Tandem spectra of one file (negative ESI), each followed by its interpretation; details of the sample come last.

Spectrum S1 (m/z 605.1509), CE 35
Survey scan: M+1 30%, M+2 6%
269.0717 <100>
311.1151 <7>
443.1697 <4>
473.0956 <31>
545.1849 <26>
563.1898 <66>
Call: Ion formula probably C28H29O15-. This scan alone may not settle the call. Much of the strong signal is not assigned to this ion. It comes off at 4874 s.

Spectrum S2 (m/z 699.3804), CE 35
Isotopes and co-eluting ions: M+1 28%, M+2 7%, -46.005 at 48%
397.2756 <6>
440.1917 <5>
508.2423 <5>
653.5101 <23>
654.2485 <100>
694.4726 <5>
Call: Ion formula probably C32H59O16-. This ion alone may not settle the call. Much of the strong signal is not assigned to this ion. It comes off at 4875 s.

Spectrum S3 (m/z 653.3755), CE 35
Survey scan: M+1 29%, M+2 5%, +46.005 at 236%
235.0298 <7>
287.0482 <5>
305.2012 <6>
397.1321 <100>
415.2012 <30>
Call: Ion formula probably C31H57O14-. This scan alone may not settle the call. It comes off at 4877 s.

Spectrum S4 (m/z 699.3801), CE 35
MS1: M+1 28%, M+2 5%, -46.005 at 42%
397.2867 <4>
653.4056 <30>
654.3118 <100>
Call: Ion formula probably C32H59O16-. This ion alone may not settle the call. It comes off at 4877 s.

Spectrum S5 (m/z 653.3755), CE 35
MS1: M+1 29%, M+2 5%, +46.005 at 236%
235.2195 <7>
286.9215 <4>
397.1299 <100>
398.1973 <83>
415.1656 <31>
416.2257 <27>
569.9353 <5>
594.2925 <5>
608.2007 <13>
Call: Ion formula probably C31H57O14-. This scan alone may not settle the call. Much of the strong signal is not assigned to this ion. It comes off at 4878 s.

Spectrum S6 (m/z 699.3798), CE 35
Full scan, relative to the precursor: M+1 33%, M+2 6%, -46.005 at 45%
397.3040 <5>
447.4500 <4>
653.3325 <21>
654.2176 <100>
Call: Ion formula probably C32H59O16-. This ion alone may not settle the call. Much of the strong signal is not assigned to this ion. It comes off at 4880 s.

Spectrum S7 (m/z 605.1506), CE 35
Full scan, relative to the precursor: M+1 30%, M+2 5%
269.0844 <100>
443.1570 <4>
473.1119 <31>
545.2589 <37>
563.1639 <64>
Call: Ion formula probably C28H29O15-. This scan alone may not settle the call. It comes off at 4880 s.

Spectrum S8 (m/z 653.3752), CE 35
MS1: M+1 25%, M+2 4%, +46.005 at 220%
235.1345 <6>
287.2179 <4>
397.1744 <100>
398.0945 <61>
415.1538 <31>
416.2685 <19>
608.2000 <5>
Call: Ion formula probably C31H57O14-. This scan alone may not settle the call. Much of the strong signal is not assigned to this ion. It comes off at 4880 s.

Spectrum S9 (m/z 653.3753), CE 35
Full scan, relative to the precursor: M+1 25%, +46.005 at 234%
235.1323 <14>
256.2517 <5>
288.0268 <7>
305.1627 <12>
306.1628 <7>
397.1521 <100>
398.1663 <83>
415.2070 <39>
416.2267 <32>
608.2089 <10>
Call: Ion formula probably C31H57O14-. This scan alone may not settle the call. It comes off at 4883 s.

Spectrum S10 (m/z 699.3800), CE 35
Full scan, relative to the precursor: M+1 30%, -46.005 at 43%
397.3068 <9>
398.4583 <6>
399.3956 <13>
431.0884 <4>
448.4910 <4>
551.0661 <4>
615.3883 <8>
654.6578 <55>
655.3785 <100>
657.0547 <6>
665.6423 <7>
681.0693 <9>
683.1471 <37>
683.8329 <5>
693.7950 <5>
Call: Ion formula probably C32H59O16-. This ion alone may not settle the call. Much of the strong signal is not assigned to this ion. It comes off at 4883 s.

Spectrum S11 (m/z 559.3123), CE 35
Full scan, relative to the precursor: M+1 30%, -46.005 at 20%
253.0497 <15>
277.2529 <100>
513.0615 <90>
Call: Ion formula probably C28H47O11-. It comes off at 4885 s.
Peaks:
253.0497 C15H9O4-
277.2529 C19H33O-

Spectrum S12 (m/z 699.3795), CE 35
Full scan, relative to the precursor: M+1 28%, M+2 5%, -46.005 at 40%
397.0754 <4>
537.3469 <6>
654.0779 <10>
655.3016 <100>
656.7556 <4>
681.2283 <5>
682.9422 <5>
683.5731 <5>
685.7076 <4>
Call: Ion formula probably C32H59O16-. This ion alone may not settle the call. Much of the strong signal is not assigned to this ion. It comes off at 4886 s.

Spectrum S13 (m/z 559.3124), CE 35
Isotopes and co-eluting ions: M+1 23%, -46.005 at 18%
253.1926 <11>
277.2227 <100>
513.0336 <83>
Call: Ion formula probably C28H47O11-. This scan alone may not settle the call. Much of the strong signal is not assigned to this ion. It comes off at 4888 s.

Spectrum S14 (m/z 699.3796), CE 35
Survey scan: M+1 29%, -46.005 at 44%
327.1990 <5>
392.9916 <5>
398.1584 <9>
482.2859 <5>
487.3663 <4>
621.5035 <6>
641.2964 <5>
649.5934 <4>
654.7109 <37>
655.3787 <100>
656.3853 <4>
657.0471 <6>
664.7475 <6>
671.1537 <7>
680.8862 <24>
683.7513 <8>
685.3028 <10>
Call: Ion formula probably C32H59O16-. This ion alone may not settle the call. Much of the strong signal is not assigned to this ion. It comes off at 4888 s.

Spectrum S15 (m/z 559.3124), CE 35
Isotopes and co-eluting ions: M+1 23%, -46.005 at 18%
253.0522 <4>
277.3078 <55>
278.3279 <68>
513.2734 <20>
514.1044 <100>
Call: Ion formula probably C28H47O11-. This scan alone may not settle the call. Much of the strong signal is not assigned to this ion. It comes off at 4889 s.

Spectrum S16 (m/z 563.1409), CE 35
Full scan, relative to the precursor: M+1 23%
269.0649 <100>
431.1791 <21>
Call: Ion formula probably C26H27O14-. This scan alone may not settle the call. It comes off at 4895 s.

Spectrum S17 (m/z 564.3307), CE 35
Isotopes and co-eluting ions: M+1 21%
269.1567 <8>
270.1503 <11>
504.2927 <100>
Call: Ion formula probably C27H51NO9P-. This scan alone may not settle the call. Much of the strong signal is not assigned to this ion. It comes off at 4897 s.

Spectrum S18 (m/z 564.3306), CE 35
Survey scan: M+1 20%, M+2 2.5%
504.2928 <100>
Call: Ion formula probably C27H51NO9P-. This scan alone may not settle the call. Much of the strong signal is not assigned to this ion. It comes off at 4900 s.

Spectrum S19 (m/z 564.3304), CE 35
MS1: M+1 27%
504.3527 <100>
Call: Ion formula probably C27H51NO9P-. It comes off at 4902 s.

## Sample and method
Listed for the study as a whole: Petroselinum crispum, blank sample
MS platform: LTQ-FT (Thermo Fisher Scientific)
Sample: tissue: shoot; organism: Petroselinum crispum; cultivar: Paramount; treatment: greenhouse grown
Project: LC-MS analysis of parsley
